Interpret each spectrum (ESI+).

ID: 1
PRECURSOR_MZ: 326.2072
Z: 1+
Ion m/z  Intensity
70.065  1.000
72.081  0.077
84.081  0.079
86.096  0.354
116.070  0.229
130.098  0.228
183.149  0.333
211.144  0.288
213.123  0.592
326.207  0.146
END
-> Tentatively Ile-Pro-Pro, CCC(C)C(N)C(=O)N1CCCC1C(=O)N1CCCC1C(=O)O or a related isomer (C16H27N3O4, [M+H]+). Likely class: Polypeptides. Observed at 64 s.
Peak assignments: m/z 326.207 precursor; m/z 213.123 C10H17N2O3+; m/z 211.144 C11H19N2O2+; m/z 183.149 C10H19N2O+; m/z 130.098 C5H12N3O+; m/z 116.070 C5H10NO2+; m/z 86.096 C5H12N+; m/z 84.081 C5H10N+; m/z 72.081 C4H10N+; m/z 70.065 C4H8N+
Structure candidates for C16H27N3O4 [M+H]+, most likely first: Ile-Pro-Pro, CCC(C)C(N)C(=O)N1CCCC1C(=O)N1CCCC1C(=O)O, p=0.55; Leu-Pro-Pro, CC(C)CC(N)C(=O)N1CCCC1C(=O)N1CCCC1C(=O)O, p=0.13; something else, p=0.32

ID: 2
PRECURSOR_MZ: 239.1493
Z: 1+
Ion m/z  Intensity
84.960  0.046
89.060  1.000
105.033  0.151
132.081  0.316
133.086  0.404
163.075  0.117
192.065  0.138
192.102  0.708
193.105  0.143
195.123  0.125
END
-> [M+H]+ of C10H22O6, probably pentaethylene glycol, OCCOCCOCCOCCOCCO. Likely class: Organooxygen compounds. Observed at 62 s.
Peak assignments: m/z 195.123 C8H19O5+ (C2H4O lost); m/z 133.086 C6H13O3+; m/z 105.033 C7H5O+; m/z 89.060 C4H9O2+
Structure candidates for C10H22O6 [M+H]+, most likely first: pentaethylene glycol, OCCOCCOCCOCCOCCO, p=0.74; something else, p=0.26

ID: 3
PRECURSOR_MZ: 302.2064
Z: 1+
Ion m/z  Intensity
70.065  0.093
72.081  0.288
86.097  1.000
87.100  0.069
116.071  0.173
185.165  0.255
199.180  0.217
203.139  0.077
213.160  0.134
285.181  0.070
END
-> Tentatively Ile-Val-Ala, CCC(C)C(N)C(=O)NC(C(=O)NC(C)C(=O)O)C(C)C or a related isomer (C14H27N3O4, [M+H]+). Observed at 60 s.
Peak assignments: m/z 285.181 C14H25N2O4+ (NH3 lost); m/z 213.160 C11H21N2O2+ (C3H7NO2 lost); m/z 203.139 C9H19N2O3+ (C5H9NO lost); m/z 199.180 C11H23N2O+; m/z 185.165 C10H21N2O+; m/z 116.071 C5H10NO2+; m/z 86.097 C5H12N+; m/z 72.081 C4H10N+; m/z 70.065 C4H8N+
Structure candidates for C14H27N3O4 [M+H]+, most likely first: Ile-Val-Ala, CCC(C)C(N)C(=O)NC(C(=O)NC(C)C(=O)O)C(C)C, p=0.24; Val-Ile-Ala, CCC(C)C(NC(=O)C(N)C(C)C)C(=O)NC(C)C(=O)O, p=0.04; Leu-Val-Ala, CC(C)CC(N)C(=O)NC(C(=O)NC(C)C(=O)O)C(C)C, p=0.03; something else, p=0.69

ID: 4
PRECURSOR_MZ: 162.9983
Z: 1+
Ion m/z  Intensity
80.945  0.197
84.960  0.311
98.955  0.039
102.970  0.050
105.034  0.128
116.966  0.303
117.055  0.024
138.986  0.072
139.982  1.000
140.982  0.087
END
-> Reads as inorganic or metal-containing ion. A better scan would help confirm this. Observed at 64 s.

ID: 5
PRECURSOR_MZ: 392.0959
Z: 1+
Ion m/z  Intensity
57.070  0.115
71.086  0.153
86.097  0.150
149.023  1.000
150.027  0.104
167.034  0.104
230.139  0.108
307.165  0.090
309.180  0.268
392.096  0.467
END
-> Fragments with one fitting formula: 86.097 C5H12N+, 71.086 C5H11+, 57.070 C4H9+. Formula: undetermined. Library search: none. Observed at 62 s.

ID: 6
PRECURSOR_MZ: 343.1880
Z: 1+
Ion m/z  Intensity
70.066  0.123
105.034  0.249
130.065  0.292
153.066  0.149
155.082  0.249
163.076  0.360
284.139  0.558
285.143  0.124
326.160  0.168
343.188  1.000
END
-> Likely formula C17H22N6O2 ([M+H]+, ion C17H23N6O2+). Observed at 60 s.
Peak assignments: m/z 343.188 precursor; m/z 326.160 C17H20N5O2+ (NH3 lost); m/z 284.139 C16H18N3O2+ (CH5N3 lost); m/z 163.076 C10H11O2+; m/z 155.082 C7H11N2O2+; m/z 153.066 C7H9N2O2+; m/z 130.065 C9H8N+; m/z 105.034 C7H5O+; m/z 70.066 C4H8N+
Structure candidates for C17H22N6O2 [M+H]+, most likely first: NC(N)=NCCCC1NC(=O)C(Cc2c[nH]c3ccccc23)NC1=O, p=0.50; something else, p=0.50

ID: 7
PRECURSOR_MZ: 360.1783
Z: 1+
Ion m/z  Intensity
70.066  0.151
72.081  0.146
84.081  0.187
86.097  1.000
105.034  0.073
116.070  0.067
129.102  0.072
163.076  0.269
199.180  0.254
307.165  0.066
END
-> Ion formula C20H26NO5+; adduct and structure open. Likely class: Benzene and substituted derivatives. A better scan would help confirm this. Observed at 65 s.
Peak assignments: m/z 163.076 C10H11O2+; m/z 105.034 C7H5O+

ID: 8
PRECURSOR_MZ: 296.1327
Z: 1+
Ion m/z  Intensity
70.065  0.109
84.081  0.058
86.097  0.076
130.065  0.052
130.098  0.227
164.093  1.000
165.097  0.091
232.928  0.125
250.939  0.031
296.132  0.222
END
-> Likely formula C12H17N5O4 ([M+H]+, ion C12H18N5O4+). Observed at 61 s.
Peak assignments: m/z 296.132 precursor; m/z 164.093 C7H10N5+; m/z 130.098 C5H12N3O+; m/z 130.065 C9H8N+; m/z 86.097 C5H12N+; m/z 84.081 C5H10N+; m/z 70.065 C4H8N+
Structure candidates for C12H17N5O4 [M+H]+, most likely first: N6,N6-Dimethyladenosine, CN(C)c1ncnc2c1ncn2C1OC(CO)C(O)C1O, p=0.15; CNc1nc(C)nc2c1ncn2C1OC(CO)C(O)C1O, p=0.03; something else, p=0.82

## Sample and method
Species: Mus musculus
Mass spectrometer: Q Exactive
Strain: C57BL/6N
Material: feces
Method: C18 UHPLC, Q Exactive, positive mode
Project: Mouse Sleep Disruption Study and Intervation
Keywords: Sleep Disruption
